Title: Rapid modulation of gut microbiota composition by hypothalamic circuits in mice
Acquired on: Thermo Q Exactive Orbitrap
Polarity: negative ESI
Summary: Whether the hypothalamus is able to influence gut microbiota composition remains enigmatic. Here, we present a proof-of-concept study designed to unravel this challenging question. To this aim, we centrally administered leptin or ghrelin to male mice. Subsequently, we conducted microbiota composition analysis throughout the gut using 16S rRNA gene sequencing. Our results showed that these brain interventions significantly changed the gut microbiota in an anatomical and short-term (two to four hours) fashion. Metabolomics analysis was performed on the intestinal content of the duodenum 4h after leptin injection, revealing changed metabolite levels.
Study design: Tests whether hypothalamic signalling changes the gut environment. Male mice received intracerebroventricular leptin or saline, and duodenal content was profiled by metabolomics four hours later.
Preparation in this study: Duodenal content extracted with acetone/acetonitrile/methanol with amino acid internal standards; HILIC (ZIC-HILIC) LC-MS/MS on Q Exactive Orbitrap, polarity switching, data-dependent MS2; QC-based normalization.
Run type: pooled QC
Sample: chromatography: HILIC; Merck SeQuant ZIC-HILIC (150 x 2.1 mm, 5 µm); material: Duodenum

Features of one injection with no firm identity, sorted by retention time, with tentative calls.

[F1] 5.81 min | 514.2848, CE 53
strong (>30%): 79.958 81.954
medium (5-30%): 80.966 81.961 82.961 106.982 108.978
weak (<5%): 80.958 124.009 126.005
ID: Likely Taurocholic acid, CC(CCC(=O)NCCS(=O)(=O)O)C1CCC2C3C(O)CC4CC(O)CCC4(C)C3CC(O)C12C or a close isomer (C26H45NO7S, [M-H]-). Likely class: Steroids and steroid derivatives. Estimated probability 0.76.
Fragment ions: 126.005 = CH4NO6-; 108.978 = CHO6-; 80.966 = HO3S-
Chance of each structure for C26H45NO7S [M-H]-: 7% taurohyocholic acid, CC(CCC(=O)NCCS(=O)(=O)O)C1CCC2C3C(O)C(O)C4CC(O)CCC4(C)C3CCC12C; 6% Taurocholic acid, CC(CCC(=O)NCCS(=O)(=O)O)C1CCC2C3C(O)CC4CC(O)CCC4(C)C3CC(O)C12C; 4% CC(CCC(=O)NCCS(=O)(=O)O)C1CCC2C3(O)CCC4CC(O)CCC4(C)C3CC(O)C12C; 83% other

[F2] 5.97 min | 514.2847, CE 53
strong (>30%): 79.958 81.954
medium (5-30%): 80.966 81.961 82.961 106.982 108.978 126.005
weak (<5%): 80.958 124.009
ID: Likely Taurocholic acid, CC(CCC(=O)NCCS(=O)(=O)O)C1CCC2C3C(O)CC4CC(O)CCC4(C)C3CC(O)C12C or a close isomer (C26H45NO7S, [M-H]-). Likely class: Steroids and steroid derivatives. Estimated probability 0.76.
Fragment ions: 126.005 = CH4NO6-; 108.978 = CHO6-; 80.966 = HO3S-
Chance of each structure for C26H45NO7S [M-H]-: 7% taurohyocholic acid, CC(CCC(=O)NCCS(=O)(=O)O)C1CCC2C3C(O)C(O)C4CC(O)CCC4(C)C3CCC12C; 6% Taurocholic acid, CC(CCC(=O)NCCS(=O)(=O)O)C1CCC2C3C(O)CC4CC(O)CCC4(C)C3CC(O)C12C; 4% CC(CCC(=O)NCCS(=O)(=O)O)C1CCC2C3(O)CCC4CC(O)CCC4(C)C3CC(O)C12C; 83% other

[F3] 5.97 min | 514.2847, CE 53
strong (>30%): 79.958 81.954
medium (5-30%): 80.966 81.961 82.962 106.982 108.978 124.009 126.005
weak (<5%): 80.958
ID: Likely Taurocholic acid, CC(CCC(=O)NCCS(=O)(=O)O)C1CCC2C3C(O)CC4CC(O)CCC4(C)C3CC(O)C12C or a close isomer (C26H45NO7S, [M-H]-).

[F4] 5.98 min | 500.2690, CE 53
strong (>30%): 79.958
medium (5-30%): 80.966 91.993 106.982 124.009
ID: Likely CC(CC(=O)NCCS(=O)(=O)O)C1CCC2C3C(O)CC4CC(O)CCC4(C)C3CC(O)C12C or a close isomer (C25H43NO7S, [M-H]-). Likely class: Steroids and steroid derivatives. Estimated probability 0.84.
Fragment ions: 80.966 = HO3S-
Chance of each structure for C25H43NO7S [M-H]-: 16% CC(CC(=O)NCCS(=O)(=O)O)C1CCC2C3C(O)CC4CC(O)CCC4(C)C3CC(O)C12C; 4% CC(CC(=O)NCCS(=O)(=O)O)C1CCC2C3C(O)C(O)C4CC(O)CCC4(C)C3CCC12C (in silico); 3% CC12CCC(O)CC1CC(O)C1C2CC(O)C2(C)C(CCCC(=O)NCCS(=O)(=O)O)CCC12; 77% other

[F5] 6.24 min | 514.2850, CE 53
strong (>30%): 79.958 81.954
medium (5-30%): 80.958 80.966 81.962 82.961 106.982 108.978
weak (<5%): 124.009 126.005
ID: Likely Taurocholic acid, CC(CCC(=O)NCCS(=O)(=O)O)C1CCC2C3C(O)CC4CC(O)CCC4(C)C3CC(O)C12C or a close isomer (C26H45NO7S, [M-H]-). Much of the strong signal is not assigned to this ion.

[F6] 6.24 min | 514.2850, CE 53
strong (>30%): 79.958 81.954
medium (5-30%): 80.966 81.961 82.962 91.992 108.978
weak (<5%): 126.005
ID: Tentative composition C26H44NO7S-. Much of the strong signal is not assigned to this ion.

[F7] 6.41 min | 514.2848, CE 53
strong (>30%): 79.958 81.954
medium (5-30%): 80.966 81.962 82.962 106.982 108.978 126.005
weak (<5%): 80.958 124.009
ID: Likely Taurocholic acid, CC(CCC(=O)NCCS(=O)(=O)O)C1CCC2C3C(O)CC4CC(O)CCC4(C)C3CC(O)C12C or a close isomer (C26H45NO7S, [M-H]-). Likely class: Steroids and steroid derivatives. Estimated probability 0.76.
Fragment ions: 126.005 = CH4NO6-; 108.978 = CHO6-; 80.966 = HO3S-
Chance of each structure for C26H45NO7S [M-H]-: 7% taurohyocholic acid, CC(CCC(=O)NCCS(=O)(=O)O)C1CCC2C3C(O)C(O)C4CC(O)CCC4(C)C3CCC12C; 6% Taurocholic acid, CC(CCC(=O)NCCS(=O)(=O)O)C1CCC2C3C(O)CC4CC(O)CCC4(C)C3CC(O)C12C; 4% CC(CCC(=O)NCCS(=O)(=O)O)C1CCC2C3(O)CCC4CC(O)CCC4(C)C3CC(O)C12C; 83% other

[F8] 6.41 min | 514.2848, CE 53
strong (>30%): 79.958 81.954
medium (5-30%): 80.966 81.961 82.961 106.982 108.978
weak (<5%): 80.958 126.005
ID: Likely Taurocholic acid, CC(CCC(=O)NCCS(=O)(=O)O)C1CCC2C3C(O)CC4CC(O)CCC4(C)C3CC(O)C12C or a close isomer (C26H45NO7S, [M-H]-). Likely class: Steroids and steroid derivatives. Estimated probability 0.76.
Fragment ions: 126.005 = CH4NO6-; 108.978 = CHO6-; 80.966 = HO3S-
Chance of each structure for C26H45NO7S [M-H]-: 7% taurohyocholic acid, CC(CCC(=O)NCCS(=O)(=O)O)C1CCC2C3C(O)C(O)C4CC(O)CCC4(C)C3CCC12C; 6% Taurocholic acid, CC(CCC(=O)NCCS(=O)(=O)O)C1CCC2C3C(O)CC4CC(O)CCC4(C)C3CC(O)C12C; 4% CC(CCC(=O)NCCS(=O)(=O)O)C1CCC2C3(O)CCC4CC(O)CCC4(C)C3CC(O)C12C; 83% other

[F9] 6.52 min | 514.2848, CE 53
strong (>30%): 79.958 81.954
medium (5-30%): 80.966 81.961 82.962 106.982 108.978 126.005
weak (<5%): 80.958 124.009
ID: Likely Taurocholic acid, CC(CCC(=O)NCCS(=O)(=O)O)C1CCC2C3C(O)CC4CC(O)CCC4(C)C3CC(O)C12C or a close isomer (C26H45NO7S, [M-H]-). Much of the strong signal is not assigned to this ion.

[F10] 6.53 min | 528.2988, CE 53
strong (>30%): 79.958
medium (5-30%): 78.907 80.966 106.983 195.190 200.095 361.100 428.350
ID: Formula candidates: C27H46NO7S-, score 0.11. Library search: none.

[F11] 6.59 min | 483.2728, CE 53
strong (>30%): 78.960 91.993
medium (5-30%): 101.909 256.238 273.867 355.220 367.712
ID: Ion formula C22H44O9P-; adduct and structure open. This scan alone may not settle the call. Much of the strong signal is not assigned to this ion.

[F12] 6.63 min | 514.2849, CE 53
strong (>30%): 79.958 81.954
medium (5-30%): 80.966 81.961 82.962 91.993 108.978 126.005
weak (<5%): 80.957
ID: Tentative composition C26H44NO7S-. Much of the strong signal is not assigned to this ion.

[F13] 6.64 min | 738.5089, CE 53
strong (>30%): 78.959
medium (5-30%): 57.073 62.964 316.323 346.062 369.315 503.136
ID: Tentative composition C41H73NO8P-. This scan alone may not settle the call. Estimated probability 0.69.
Fragment ions: 316.323 = C19H42NO2-; 78.959 = O3P-

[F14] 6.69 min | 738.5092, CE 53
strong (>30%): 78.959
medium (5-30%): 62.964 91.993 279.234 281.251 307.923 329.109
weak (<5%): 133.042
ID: Tentative composition C41H73NO8P-. This scan alone may not settle the call. Estimated probability 0.81.
Fragment ions: 279.234 = C18H31O2-; 78.959 = O3P-

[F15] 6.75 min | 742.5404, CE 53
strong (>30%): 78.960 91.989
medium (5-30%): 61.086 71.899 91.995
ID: Tentative composition C41H77NO8P-. This scan alone may not settle the call. Estimated probability 0.76.
Fragment ions: 78.960 = O3P-

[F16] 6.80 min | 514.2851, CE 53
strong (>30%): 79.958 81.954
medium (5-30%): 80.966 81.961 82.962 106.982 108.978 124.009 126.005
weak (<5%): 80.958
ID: Likely Taurocholic acid, CC(CCC(=O)NCCS(=O)(=O)O)C1CCC2C3C(O)CC4CC(O)CCC4(C)C3CC(O)C12C or a close isomer (C26H45NO7S, [M-H]-). Likely class: Steroids and steroid derivatives. Estimated probability 0.76.
Fragment ions: 126.005 = CH4NO6-; 108.978 = CHO6-; 80.966 = HO3S-
Chance of each structure for C26H45NO7S [M-H]-: 7% taurohyocholic acid, CC(CCC(=O)NCCS(=O)(=O)O)C1CCC2C3C(O)C(O)C4CC(O)CCC4(C)C3CCC12C; 6% Taurocholic acid, CC(CCC(=O)NCCS(=O)(=O)O)C1CCC2C3C(O)CC4CC(O)CCC4(C)C3CC(O)C12C; 4% CC(CCC(=O)NCCS(=O)(=O)O)C1CCC2C3(O)CCC4CC(O)CCC4(C)C3CC(O)C12C; 83% other
